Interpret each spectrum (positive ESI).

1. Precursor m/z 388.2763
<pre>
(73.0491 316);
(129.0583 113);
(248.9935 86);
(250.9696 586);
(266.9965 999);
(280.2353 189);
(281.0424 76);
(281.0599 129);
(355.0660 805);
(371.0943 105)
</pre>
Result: Reads as siloxane background ion. Estimated probability 0.95. Retention time: 1368 s.

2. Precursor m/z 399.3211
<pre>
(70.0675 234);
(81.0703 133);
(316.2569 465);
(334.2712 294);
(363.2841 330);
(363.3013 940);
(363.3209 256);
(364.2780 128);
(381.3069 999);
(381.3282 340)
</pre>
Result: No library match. No confident formula. Precursor loses 2 H2O to 363.3013. Low-mass fragments fit 81.0703 C6H9+. Retention time: 1368 s.

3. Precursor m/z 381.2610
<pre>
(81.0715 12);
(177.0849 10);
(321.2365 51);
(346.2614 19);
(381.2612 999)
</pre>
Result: Ion formula C20H38NaO5+; adduct and structure open. This ion alone may not settle the call. Retention time: 1369 s.

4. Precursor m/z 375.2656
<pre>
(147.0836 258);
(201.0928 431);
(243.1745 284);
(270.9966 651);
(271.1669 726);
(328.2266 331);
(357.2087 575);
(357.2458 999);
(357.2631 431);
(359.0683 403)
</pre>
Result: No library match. No confident formula. Retention time: 1370 s.

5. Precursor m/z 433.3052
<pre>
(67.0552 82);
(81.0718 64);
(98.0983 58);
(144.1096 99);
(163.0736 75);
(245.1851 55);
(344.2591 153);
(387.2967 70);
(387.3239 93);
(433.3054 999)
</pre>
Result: Best ion formula, uncertain: C25H41N2O4+. Retention time: 1370 s.

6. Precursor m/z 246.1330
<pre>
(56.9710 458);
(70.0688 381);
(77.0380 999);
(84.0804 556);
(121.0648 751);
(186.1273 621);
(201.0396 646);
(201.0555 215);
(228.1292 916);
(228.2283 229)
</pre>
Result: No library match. No confident formula. Precursor loses C6H10O5 to 84.0804. Low-mass fragments fit 84.0804 C5H10N+. Retention time: 1371 s.

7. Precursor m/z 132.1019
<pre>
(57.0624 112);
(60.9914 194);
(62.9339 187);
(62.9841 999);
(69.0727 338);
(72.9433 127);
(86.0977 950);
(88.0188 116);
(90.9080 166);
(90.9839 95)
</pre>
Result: Best ion formula, uncertain: C6H14NO2+. This spectrum alone may not be enough to confirm it. Much of the strong signal is not assigned to this ion. Retention time: 1374 s.

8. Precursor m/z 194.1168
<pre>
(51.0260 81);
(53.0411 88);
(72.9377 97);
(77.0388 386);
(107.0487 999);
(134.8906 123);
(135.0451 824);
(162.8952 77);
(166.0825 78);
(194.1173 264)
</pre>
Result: Best ion formula, uncertain: C11H16NO2+. This spectrum alone may not be enough to confirm it. Estimated probability 0.64. Retention time: 1374 s.

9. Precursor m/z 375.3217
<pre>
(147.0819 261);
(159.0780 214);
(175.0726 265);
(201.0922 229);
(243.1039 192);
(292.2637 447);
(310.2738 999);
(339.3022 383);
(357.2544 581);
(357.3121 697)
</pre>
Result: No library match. No confident formula. Precursor loses H2O to 357.3121, 2 H2O to 339.3022. Retention time: 1376 s.

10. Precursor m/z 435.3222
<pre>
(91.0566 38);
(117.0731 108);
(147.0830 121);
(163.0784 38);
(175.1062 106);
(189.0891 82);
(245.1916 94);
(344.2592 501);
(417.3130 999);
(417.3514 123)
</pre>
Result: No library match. No confident formula. Precursor loses H2O to 417.3130, C3H9NO2 to 344.2592. Retention time: 1377 s.

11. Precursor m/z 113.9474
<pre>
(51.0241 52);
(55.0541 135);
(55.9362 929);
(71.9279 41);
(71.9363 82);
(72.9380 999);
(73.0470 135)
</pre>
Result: Reads as inorganic or metal-containing ion. Estimated probability 0.80. Retention time: 1378 s.

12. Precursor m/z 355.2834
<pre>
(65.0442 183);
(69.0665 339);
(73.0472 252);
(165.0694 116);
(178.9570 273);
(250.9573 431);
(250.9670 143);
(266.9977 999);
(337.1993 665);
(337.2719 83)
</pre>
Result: Best ion formula, uncertain: C21H39O4+. Retention time: 1378 s.

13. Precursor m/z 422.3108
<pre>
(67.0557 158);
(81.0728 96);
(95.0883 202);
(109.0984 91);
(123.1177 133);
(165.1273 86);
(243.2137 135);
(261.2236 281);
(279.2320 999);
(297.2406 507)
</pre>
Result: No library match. No confident formula. Low-mass fragments fit 123.1177 C9H15+. Retention time: 1380 s.

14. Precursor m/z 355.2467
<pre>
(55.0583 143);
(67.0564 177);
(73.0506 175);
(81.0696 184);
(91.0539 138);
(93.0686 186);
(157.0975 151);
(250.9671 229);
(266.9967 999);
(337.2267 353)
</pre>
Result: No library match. No confident formula. Low-mass fragments fit 91.0539 C7H7+, 81.0696 C6H9+. Retention time: 1381 s.

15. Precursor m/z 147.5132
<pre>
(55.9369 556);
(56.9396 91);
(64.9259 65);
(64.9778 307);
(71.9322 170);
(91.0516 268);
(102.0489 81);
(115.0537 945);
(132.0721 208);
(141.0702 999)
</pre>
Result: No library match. No confident formula. Retention time: 1383 s.

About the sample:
Source given for the study: vinegar
Acquired on: Agilent 5977B,  TripleTOF5600
Material: commercial vinegar
Study: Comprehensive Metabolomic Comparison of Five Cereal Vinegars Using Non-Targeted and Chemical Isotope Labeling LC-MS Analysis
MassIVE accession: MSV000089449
